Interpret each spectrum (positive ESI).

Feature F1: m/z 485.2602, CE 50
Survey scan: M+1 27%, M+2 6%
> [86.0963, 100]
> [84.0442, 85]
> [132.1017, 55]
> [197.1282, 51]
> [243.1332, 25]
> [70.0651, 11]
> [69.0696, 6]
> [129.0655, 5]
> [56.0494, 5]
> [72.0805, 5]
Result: Best ion formula, uncertain: C22H37N4O8+. Observed at 1.8 min.
Candidates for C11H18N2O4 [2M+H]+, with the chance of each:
- Pyroglutamylleucine, CC(C)CC(NC(=O)C1CCC(=O)N1)C(=O)O, p=30%
- CC(C)CC1NC(=O)C(CCC(=O)O)NC1=O, p=9%
- PyroglutamylIsoleucine, CCC(C)C(NC(=O)C1CCC(=O)N1)C(=O)O, p=5%
- not listed, p=56%
Peaks:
- m/z 243.1332 C11H19N2O4+
- m/z 197.1282 C10H17N2O2+
- m/z 132.1017 C6H14NO2+
- m/z 129.0655 C5H9N2O2+
- m/z 86.0963 C5H12N+
- m/z 84.0442 C4H6NO+
- m/z 72.0805 C4H10N+
- m/z 70.0651 C4H8N+
- m/z 69.0696 C5H9+
- m/z 56.0494 C3H6N+

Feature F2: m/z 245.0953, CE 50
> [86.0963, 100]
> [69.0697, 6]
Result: C10H17N2O3S+; most likely C10H16N2O3S as [M+H]+. No structure assigned. The spectrum may be mixed. Observed at 1.8 min.
Candidates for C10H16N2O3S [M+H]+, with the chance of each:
- Cyclo(L-Pro-OMet), C[S+]([O-])CCC1NC(=O)C2CCCN2C1=O, p=15%
- not listed, p=85%
Peaks:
- m/z 86.0963 C5H12N+
- m/z 69.0697 C5H9+

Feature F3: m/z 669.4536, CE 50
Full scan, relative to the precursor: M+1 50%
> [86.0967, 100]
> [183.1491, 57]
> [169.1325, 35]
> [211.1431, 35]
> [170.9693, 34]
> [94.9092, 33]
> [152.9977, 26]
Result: Best ion formula, uncertain: C33H61N6O8+. This scan alone may not settle the call. Observed at 1.8 min.
Peaks:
- m/z 211.1431 C11H19N2O2+
- m/z 183.1491 C10H19N2O+
- m/z 169.1325 C9H17N2O+
- m/z 86.0967 C5H12N+

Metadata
Sample origin: Escherichia coli
Acquired on: Thermo Orbitrap Exploris 240
Sample metadata: treatment: untreated growth control; strain: clinical isolate; material: culture supernatant; time: 0 h
Dataset: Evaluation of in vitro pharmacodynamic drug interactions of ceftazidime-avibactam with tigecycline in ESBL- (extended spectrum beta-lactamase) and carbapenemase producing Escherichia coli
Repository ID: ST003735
